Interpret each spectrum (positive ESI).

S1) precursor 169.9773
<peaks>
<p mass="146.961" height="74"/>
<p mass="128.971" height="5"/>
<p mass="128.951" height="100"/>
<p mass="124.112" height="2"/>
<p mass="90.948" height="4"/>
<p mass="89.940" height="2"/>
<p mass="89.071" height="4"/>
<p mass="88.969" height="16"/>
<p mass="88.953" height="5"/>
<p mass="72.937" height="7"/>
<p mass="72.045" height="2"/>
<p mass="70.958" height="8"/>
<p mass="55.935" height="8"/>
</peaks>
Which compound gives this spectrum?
Likely inorganic or metal-containing ion. Elutes at 126 s.

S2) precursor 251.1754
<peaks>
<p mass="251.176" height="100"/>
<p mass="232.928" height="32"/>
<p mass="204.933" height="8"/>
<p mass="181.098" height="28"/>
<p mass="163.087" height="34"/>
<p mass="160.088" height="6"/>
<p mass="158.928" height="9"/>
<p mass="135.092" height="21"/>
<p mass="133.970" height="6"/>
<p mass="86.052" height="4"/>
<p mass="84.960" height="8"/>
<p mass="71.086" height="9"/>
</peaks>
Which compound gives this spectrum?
Ion C14H23N2O2+, likely [M+H]+ of C14H22N2O2; structure open. Likely class: Benzene and substituted derivatives. Elutes at 127 s.
Peak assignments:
71.086 C5H11+
135.092 C8H11N2+
160.088 C11H12O+•
163.087 C9H11N2O+ (C5H12O lost)
181.098 C9H13N2O2+ (C5H10 lost)
251.176 precursor

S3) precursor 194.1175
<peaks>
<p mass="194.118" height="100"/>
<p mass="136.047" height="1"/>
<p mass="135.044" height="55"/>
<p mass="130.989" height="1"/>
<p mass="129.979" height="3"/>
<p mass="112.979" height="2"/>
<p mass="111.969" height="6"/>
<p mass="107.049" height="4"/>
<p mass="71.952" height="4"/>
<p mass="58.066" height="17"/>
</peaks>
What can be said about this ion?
Tentatively (4-carboxyphenyl)methyl-trimethylazanium, C[N+](C)(C)Cc1ccc(C(=O)O)cc1 or a related isomer (C11H16NO2, [M]+). Elutes at 128 s.
Ranked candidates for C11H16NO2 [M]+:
48% (4-carboxyphenyl)methyl-trimethylazanium, C[N+](C)(C)Cc1ccc(C(=O)O)cc1
6% (3-carboxyphenyl)methyl-trimethylazanium, C[N+](C)(C)Cc1cccc(C(=O)O)c1
46% none of these
Peak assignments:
58.066 C3H8N+
107.049 C7H7O+ (C4H9NO lost)
135.044 C8H7O2+ (C3H9N lost)
194.118 precursor

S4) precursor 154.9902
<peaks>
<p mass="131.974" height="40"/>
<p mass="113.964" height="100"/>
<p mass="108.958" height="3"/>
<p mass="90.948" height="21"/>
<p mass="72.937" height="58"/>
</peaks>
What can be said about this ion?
Likely inorganic or metal-containing ion. Elutes at 131 s.

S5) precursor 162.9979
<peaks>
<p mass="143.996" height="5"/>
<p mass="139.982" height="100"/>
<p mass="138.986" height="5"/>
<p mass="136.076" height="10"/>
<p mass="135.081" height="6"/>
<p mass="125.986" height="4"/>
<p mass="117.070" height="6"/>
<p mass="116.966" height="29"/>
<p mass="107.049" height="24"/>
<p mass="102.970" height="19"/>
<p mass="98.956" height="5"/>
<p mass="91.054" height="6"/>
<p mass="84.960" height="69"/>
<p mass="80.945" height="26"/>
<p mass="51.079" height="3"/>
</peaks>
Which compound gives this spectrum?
Likely inorganic or metal-containing ion. Elutes at 132 s.

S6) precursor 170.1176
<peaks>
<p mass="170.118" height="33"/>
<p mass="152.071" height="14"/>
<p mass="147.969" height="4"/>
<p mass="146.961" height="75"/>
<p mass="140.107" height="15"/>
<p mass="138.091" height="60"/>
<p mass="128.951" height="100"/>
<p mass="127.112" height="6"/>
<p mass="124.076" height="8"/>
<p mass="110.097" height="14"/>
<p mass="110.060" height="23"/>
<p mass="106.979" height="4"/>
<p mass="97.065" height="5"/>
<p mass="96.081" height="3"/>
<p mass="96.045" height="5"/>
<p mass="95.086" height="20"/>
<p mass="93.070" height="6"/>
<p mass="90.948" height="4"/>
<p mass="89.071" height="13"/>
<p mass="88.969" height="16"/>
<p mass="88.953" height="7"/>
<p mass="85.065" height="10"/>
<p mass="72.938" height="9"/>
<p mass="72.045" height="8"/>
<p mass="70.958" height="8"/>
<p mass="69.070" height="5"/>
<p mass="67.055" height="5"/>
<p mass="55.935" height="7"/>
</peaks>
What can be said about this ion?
Ion C9H16NO2+, likely [M+H]+ of C9H15NO2; structure open. Much of the strong signal is not assigned to this ion. Elutes at 134 s.

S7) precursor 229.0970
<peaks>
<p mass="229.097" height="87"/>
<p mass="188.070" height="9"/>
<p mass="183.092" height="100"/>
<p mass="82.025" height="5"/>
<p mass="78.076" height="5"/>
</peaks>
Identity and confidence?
Ion C13H13N2O2+, likely [M+H]+ of C13H12N2O2; structure open. Elutes at 136 s.
Ranked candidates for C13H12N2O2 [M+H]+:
10% CC1=NC(C(=O)O)Cc2c1[nH]c1ccccc21
5% 1,4,10,10a-tetrahydrophenazine-1-carboxylic acid, O=C(O)C1C=CCC2=Nc3ccccc3NC21
85% none of these
Peak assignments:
183.092 C12H11N2+ (CH2O2 lost)
188.070 C11H10NO2+ (C2H3N lost)
229.097 precursor

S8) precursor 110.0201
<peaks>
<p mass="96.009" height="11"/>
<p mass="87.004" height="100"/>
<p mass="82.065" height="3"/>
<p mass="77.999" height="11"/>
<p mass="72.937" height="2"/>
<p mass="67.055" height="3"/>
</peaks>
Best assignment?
Likely magnesium adduct ion: MgC2H4N3O+. A better scan would help confirm this. Elutes at 136 s.

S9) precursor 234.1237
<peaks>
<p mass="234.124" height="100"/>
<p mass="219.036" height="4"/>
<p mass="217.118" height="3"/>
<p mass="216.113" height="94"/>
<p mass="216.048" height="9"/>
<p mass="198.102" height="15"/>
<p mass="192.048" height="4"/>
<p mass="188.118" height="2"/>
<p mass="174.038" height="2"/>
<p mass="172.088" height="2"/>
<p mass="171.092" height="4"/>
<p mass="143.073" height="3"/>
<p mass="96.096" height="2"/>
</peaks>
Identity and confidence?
Ion formula probably C12H16N3O2+. Elutes at 136 s.
Peak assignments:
171.092 C11H11N2+ (CH5NO2 lost)
198.102 C12H12N3+ (2 H2O lost)
216.113 C12H14N3O+ (H2O lost)
234.124 precursor

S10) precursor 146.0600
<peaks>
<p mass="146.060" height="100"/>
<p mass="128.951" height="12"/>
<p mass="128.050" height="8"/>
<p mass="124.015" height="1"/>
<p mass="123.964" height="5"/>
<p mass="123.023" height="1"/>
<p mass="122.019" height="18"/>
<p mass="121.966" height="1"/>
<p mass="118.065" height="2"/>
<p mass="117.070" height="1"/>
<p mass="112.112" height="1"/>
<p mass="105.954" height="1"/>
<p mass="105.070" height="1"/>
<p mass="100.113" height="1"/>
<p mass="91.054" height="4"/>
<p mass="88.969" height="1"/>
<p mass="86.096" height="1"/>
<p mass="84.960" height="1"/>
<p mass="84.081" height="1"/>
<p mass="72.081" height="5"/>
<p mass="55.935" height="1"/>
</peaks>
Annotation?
The ion is C9H8NO+. Elutes at 137 s.

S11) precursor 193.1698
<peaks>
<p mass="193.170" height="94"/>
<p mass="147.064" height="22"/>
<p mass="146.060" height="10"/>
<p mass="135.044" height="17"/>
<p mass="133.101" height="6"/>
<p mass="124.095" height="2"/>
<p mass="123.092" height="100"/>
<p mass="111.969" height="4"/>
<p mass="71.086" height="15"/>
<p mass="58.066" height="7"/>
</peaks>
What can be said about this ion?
Ion formula probably C12H21N2+. Elutes at 138 s.
Peak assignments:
58.066 C3H8N+
71.086 C5H11+
123.092 C7H11N2+ (C5H10 lost)
133.101 C10H13+ (C2H8N2 lost)
193.170 precursor

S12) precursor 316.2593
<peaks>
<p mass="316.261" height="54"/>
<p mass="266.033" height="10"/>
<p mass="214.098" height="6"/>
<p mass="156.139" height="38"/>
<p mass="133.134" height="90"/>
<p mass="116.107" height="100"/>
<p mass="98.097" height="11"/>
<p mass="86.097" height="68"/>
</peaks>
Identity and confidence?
Ion C16H34N3O3+, likely [M+H]+ of C16H33N3O3; structure open. Likely class: Carboxylic acids and derivatives. A better scan would help confirm this. Elutes at 138 s.
Peak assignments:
86.097 C5H12N+
98.097 C6H12N+
116.107 C6H14NO+
133.134 C6H17N2O+
156.139 C9H18NO+
316.261 precursor

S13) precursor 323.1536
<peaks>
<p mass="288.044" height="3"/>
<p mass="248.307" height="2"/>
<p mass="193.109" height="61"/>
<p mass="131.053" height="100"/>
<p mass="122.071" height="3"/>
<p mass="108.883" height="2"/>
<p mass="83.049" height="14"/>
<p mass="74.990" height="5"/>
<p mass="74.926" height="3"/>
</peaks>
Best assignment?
Formula candidates: C15H23N4O2S+, score 0.65. Top candidate: [M+H]+ of C15H22N4O2S. Under C15H23N4O2S+: assigned ions: 193.109 C9H13N4O+, 131.053 C6H11OS+, 83.049 C5H7O+, 74.990 C2H3OS+. Elutes at 140 s.

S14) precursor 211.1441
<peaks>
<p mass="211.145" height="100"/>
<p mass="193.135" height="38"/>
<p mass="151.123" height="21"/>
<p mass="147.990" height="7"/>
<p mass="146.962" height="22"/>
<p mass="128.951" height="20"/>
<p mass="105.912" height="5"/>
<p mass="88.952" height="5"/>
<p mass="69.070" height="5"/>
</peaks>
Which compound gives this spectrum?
The ion is C11H19N2O2+. A better scan would help confirm this. Elutes at 140 s.
Peak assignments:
69.070 C5H9+
151.123 C9H15N2+ (C2H4O2 lost)
193.135 C11H17N2O+ (H2O lost)
211.145 precursor

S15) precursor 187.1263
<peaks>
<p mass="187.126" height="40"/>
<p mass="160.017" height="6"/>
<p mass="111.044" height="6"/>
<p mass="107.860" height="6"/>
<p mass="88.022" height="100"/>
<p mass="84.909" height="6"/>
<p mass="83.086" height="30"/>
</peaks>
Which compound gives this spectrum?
[M+H]+ of C9H18N2S, probably 3-cyclohexyl-1,1-dimethylthiourea, CN(C)C(=S)NC1CCCCC1. A better scan would help confirm this. Elutes at 140 s.
Ranked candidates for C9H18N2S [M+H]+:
73% 3-cyclohexyl-1,1-dimethylthiourea, CN(C)C(=S)NC1CCCCC1
27% none of these
Peak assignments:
83.086 C6H11+ (piece *C1CCCCC1)
88.022 C3H6NS+ (C6H13N lost)
187.126 precursor

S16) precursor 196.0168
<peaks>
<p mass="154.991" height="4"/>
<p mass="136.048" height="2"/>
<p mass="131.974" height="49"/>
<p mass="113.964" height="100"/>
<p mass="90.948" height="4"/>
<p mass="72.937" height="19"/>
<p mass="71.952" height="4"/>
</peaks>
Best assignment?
Likely inorganic or metal-containing ion. Elutes at 140 s.

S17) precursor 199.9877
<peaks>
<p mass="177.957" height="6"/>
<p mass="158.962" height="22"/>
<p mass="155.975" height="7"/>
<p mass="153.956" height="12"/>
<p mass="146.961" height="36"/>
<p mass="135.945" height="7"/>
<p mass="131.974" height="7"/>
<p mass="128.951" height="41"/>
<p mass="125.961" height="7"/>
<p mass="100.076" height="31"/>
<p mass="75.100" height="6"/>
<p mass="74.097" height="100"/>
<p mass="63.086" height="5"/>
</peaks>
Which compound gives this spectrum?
Likely inorganic or metal-containing ion. Elutes at 142 s.

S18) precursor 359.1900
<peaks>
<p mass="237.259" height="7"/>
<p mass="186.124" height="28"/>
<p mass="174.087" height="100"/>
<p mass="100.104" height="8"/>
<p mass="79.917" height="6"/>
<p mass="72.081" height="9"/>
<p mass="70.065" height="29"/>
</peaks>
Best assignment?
By mass alone: 72.081 C4H10N+, 70.065 C4H8N+. Elutes at 143 s.

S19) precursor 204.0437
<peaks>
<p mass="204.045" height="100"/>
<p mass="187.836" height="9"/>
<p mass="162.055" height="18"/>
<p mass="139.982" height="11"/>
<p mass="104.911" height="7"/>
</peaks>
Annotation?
Likely inorganic or metal-containing ion. Elutes at 143 s.

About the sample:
Source: Rattus norvegicus
MS platform: Q Exactive
Preparation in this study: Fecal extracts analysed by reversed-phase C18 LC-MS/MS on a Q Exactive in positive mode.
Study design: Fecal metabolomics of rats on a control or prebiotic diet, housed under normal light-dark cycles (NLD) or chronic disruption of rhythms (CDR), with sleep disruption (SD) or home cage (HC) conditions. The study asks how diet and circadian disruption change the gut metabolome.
Setting: normal light-dark cycle
Treatment: control diet
Material: feces
Project: ONR Primary - Rat - fecal
MassIVE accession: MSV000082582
